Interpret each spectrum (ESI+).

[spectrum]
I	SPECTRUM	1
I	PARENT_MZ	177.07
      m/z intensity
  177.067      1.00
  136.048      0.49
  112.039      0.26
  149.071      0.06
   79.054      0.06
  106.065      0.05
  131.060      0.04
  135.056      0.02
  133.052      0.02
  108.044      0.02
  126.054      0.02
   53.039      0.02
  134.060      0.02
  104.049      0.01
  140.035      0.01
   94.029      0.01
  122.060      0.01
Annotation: No annotation. Elutes at 8.8 min.

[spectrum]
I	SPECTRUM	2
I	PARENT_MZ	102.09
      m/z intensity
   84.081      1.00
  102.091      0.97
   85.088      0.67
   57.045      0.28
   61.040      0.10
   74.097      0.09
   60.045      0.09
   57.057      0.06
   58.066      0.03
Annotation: By mass alone: 84.081 C5H10N+, 74.097 C4H12N+, 60.045 C2H6NO+, 57.045 C2H5N2+. Commonly read as 84.081 (lysine or pipecolate immonium), though other structures fit. Elutes at 9.0 min.

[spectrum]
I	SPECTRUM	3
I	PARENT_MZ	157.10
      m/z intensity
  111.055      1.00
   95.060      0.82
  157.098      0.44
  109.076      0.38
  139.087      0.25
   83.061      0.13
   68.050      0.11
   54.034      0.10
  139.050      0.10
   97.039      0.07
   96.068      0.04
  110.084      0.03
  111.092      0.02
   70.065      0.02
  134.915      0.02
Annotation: Unassigned. Elutes at 9.4 min.

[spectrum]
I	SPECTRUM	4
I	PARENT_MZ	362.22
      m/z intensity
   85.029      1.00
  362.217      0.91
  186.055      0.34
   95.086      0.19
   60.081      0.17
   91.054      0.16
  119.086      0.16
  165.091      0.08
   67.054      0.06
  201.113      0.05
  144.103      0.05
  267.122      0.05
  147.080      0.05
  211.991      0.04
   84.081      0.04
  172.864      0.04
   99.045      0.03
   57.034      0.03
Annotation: By mass alone: 119.086 C9H11+, 95.086 C7H11+, 91.054 C7H7+, 85.029 C4H5O2+, 67.054 C5H7+, 60.081 C3H10N+. Commonly read as 91.054 (benzyl or tropylium), 85.029 (the acylcarnitine marker), though other structures fit. Elutes at 9.4 min.

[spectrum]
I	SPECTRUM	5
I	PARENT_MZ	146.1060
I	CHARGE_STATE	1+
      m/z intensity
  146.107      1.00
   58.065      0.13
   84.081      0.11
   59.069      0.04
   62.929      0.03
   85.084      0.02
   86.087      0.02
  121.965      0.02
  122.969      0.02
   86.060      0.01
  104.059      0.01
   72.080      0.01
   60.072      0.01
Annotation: By mass alone: 86.060 C4H8NO+, 84.081 C5H10N+. Commonly read as 84.081 (lysine or pipecolate immonium), though other structures fit. Elutes at 9.4 min.

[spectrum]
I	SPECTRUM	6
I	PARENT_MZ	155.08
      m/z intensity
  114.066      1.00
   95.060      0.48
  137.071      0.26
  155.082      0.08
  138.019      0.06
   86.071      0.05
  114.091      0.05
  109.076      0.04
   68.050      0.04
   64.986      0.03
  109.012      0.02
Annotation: By mass alone: 95.060 C5H7N2+, 86.071 C3H8N3+. Elutes at 9.4 min.

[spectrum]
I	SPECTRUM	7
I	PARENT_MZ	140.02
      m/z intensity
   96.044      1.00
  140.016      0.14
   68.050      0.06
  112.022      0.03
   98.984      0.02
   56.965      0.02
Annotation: No confident match or formula. Elutes at 9.5 min.

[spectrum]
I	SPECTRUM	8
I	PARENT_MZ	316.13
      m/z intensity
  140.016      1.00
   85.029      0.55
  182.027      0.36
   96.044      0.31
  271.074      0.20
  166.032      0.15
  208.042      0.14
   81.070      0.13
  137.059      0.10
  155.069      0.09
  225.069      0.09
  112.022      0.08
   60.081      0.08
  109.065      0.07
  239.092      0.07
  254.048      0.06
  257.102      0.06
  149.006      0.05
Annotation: By mass alone: 109.065 C7H9O+, 96.044 C5H6NO+, 85.029 C4H5O2+, 81.070 C6H9+, 60.081 C3H10N+. Commonly read as 85.029 (the acylcarnitine marker), though other structures fit. Elutes at 9.6 min.

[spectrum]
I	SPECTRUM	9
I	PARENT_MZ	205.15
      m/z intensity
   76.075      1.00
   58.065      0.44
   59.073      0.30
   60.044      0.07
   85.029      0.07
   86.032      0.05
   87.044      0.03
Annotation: By mass alone: 58.065 C3H8N+. Elutes at 9.7 min.

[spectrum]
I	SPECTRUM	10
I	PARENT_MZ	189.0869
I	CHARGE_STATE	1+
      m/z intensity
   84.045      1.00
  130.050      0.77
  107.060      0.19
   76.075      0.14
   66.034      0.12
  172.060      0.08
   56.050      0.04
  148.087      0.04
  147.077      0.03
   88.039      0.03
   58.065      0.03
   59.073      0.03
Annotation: By mass alone: 130.050 C5H8NO3+, 84.045 C4H6NO+, 76.075 C3H10NO+, 66.034 C4H4N+. Commonly read as 84.045 (glutamate or glutamine fragment), though other structures fit. Elutes at 9.8 min.

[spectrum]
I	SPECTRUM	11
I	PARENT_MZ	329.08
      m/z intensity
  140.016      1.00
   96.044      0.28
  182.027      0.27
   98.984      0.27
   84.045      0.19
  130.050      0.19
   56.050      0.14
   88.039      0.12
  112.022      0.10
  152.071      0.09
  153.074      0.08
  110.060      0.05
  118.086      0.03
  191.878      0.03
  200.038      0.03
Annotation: By mass alone: 130.050 C5H8NO3+, 110.060 C6H8NO+, 96.044 C5H6NO+, 88.039 C3H6NO2+, 84.045 C4H6NO+, 56.050 C3H6N+. Commonly read as 84.045 (glutamate or glutamine fragment), though other structures fit. Elutes at 9.9 min.

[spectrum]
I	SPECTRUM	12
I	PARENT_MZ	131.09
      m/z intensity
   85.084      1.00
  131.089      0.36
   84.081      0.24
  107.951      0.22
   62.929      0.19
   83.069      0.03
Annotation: Best ion formula, uncertain: C6H12NO2+. What was isolated is the M+1 isotope of that ion. Elutes at 10.0 min.

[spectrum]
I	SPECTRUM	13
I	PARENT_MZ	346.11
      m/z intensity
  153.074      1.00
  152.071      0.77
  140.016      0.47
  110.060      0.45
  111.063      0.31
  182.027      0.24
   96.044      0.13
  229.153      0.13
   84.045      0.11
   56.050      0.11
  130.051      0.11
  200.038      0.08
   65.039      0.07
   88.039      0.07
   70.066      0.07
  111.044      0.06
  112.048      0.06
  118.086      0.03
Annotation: By mass alone: 152.071 C8H10NO2+, 111.044 C6H7O2+, 110.060 C6H8NO+, 96.044 C5H6NO+, 88.039 C3H6NO2+, 84.045 C4H6NO+, 70.066 C4H8N+, 65.039 C5H5+, 56.050 C3H6N+. Elutes at 10.0 min.

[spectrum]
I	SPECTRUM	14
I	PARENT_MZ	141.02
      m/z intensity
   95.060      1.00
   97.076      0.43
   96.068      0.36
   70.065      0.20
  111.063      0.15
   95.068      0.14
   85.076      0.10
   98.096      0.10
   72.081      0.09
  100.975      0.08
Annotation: No confident match or formula. Elutes at 10.2 min.

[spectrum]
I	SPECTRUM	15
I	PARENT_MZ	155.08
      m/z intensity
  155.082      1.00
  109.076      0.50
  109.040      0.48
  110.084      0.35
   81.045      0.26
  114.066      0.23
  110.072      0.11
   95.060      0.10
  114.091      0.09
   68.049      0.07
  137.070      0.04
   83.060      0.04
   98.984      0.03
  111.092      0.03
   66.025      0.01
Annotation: By mass alone: 114.066 C4H8N3O+, 111.092 C6H11N2+, 109.076 C6H9N2+, 109.040 C5H5N2O+, 95.060 C5H7N2+, 83.060 C4H7N2+, 81.045 C4H5N2+, 68.049 C4H6N+. Elutes at 10.5 min.

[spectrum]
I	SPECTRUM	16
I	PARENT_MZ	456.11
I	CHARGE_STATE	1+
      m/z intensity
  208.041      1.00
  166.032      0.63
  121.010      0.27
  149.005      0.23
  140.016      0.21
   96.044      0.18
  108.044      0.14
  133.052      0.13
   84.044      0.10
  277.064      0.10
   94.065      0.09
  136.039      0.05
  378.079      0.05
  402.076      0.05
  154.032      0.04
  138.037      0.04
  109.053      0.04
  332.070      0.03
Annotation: By mass alone: 108.044 C6H6NO+, 96.044 C5H6NO+, 94.065 C6H8N+, 84.044 C4H6NO+. Elutes at 10.7 min.

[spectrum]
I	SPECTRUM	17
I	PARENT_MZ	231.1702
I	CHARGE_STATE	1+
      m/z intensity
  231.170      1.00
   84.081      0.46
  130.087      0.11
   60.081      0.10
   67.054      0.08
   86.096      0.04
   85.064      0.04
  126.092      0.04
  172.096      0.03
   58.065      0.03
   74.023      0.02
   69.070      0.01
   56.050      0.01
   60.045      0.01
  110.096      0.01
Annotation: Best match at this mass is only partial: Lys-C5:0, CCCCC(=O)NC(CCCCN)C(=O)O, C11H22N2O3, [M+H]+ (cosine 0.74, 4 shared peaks). By mass alone: 172.096 C8H14NO3+, 130.087 C6H12NO2+, 126.092 C7H12NO+, 86.096 C5H12N+, 84.081 C5H10N+, 67.054 C5H7+, 60.081 C3H10N+, 58.065 C3H8N+. Commonly read as 84.081 (lysine or pipecolate immonium), though other structures fit. Elutes at 10.7 min.

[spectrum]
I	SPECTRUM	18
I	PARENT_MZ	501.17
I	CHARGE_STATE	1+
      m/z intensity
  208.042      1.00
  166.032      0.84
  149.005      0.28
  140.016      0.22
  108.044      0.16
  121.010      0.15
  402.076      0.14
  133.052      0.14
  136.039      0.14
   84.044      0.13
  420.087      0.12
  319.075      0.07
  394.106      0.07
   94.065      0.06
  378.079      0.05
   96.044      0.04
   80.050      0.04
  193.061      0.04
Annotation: By mass alone: 108.044 C6H6NO+, 94.065 C6H8N+, 84.044 C4H6NO+. Elutes at 10.7 min.

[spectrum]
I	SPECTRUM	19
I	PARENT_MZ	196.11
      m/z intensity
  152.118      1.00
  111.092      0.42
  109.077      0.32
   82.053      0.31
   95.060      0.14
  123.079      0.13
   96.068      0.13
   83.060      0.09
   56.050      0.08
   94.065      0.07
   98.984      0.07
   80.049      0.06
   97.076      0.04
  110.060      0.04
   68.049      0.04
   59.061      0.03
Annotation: By mass alone: 111.092 C6H11N2+, 94.065 C6H8N+, 80.049 C5H6N+, 56.050 C3H6N+. Elutes at 10.9 min.

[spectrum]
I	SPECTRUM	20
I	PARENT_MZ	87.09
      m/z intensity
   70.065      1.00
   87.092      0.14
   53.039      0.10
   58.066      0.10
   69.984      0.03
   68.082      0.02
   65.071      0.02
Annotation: By mass alone: 70.065 C4H8N+. Commonly read as 70.065 (proline immonium), though other structures fit. Elutes at 10.9 min.

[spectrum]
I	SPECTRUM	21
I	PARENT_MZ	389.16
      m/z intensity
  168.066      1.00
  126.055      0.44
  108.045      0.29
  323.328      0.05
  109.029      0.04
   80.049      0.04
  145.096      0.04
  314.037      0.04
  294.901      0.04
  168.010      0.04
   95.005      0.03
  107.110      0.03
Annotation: By mass alone: 168.066 C8H10NO3+, 126.055 C6H8NO2+, 108.045 C6H6NO+. Elutes at 11.0 min.

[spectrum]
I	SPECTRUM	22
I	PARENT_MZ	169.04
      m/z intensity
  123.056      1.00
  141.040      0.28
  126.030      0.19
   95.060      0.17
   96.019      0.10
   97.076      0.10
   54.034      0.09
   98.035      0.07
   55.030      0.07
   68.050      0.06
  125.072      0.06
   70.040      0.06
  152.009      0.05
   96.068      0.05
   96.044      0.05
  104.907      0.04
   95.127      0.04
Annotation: By mass alone: 95.060 C5H7N2+. Elutes at 11.2 min.

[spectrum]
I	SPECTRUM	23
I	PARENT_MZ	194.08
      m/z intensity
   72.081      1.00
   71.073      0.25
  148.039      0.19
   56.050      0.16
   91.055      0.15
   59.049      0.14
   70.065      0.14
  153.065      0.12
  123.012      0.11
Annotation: By mass alone: 72.081 C4H10N+, 70.065 C4H8N+, 59.049 C3H7O+, 56.050 C3H6N+. Elutes at 11.3 min.

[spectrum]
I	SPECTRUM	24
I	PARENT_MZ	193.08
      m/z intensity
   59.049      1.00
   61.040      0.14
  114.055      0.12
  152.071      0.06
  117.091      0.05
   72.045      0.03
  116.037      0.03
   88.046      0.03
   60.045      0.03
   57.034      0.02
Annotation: Unassigned. Elutes at 11.4 min.

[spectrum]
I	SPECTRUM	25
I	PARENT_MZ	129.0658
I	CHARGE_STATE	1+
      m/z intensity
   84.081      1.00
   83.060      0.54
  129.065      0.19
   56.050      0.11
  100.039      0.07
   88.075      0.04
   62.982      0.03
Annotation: By mass alone: 100.039 C4H6NO2+, 83.060 C4H7N2+, 56.050 C3H6N+. Elutes at 11.5 min.

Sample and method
Organism: Homo sapiens
Acquired on: Q Exactive
Clinical group: resistant hypertension patients
Smoking: ExSmoker
Method: pHILIC, Q Exactive, positive mode MS/MS
Material: urine
Extract: chloroform/methanol/water (1:3:1)
Study: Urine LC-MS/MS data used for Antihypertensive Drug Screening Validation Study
